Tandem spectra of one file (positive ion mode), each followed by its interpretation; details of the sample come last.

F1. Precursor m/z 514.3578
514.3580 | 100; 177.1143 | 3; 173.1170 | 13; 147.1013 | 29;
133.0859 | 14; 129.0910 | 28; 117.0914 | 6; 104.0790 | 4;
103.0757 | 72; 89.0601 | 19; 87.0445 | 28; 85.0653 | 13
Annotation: Candidate ion formulas, none certain: C24H52NO10+ 0.17. Low-mass fragments fit 89.0601 C4H9O2+, 87.0445 C4H7O2+. Often a marker: 89.0601 (polyethylene glycol unit); isomers are possible. Observed at 207 s.

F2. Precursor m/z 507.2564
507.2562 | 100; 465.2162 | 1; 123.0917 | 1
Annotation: Ion formula C22H44KO10+; adduct and structure open. Another ion of the same compound would help confirm this. Observed at 207 s.

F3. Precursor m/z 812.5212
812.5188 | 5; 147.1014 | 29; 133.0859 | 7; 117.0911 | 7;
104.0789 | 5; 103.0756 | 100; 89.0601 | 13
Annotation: Tentatively COCCOCCOCCOCCOCCOCCOCCOCCOCCOCCOCCOCCOCCOCCOCCOCCOCCOC (C36H74O18, [M+NH4]+). Likely class: Organooxygen compounds. (p = 0.58). Observed at 206 s.
Ranked candidates for C36H74O18 [M+NH4]+: COCCOCCOCCOCCOCCOCCOCCOCCOCCOCCOCCOCCOCCOCCOCCOCCOCCOC 0.58; COCCOCCOCCOCCOCCOCC(COCCOCCOCCOCCOCCOC)OCCOCCOCCOCCOCCOC 0.05; not listed 0.37
Fragment ions: m/z 89.0601 C4H9O2+; m/z 103.0756 C5H11O2+; m/z 117.0911 C6H13O2+; m/z 147.1014 C7H15O3+; m/z 812.5188 C36H78NO18+ (precursor)

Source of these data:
Source: Homo sapiens
Acquired on: Q Exactive
Preparation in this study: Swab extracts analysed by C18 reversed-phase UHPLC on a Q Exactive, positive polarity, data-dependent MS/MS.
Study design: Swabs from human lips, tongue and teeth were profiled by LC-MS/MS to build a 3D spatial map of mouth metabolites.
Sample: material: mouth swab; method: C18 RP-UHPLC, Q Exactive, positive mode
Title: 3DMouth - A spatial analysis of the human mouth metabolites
